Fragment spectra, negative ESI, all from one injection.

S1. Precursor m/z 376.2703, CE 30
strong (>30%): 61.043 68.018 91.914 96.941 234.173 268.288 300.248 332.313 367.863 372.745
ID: Tentative composition C19H38NO6-. Another ion of the same compound would help confirm this. Much of the strong signal is not assigned to this ion.

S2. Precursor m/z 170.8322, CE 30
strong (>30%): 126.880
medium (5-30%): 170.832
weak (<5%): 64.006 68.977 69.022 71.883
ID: Likely inorganic or metal-containing ion. Estimated probability 0.65.

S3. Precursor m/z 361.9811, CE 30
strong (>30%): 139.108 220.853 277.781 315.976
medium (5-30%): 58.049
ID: Likely inorganic or metal-containing ion. Estimated probability 0.65.
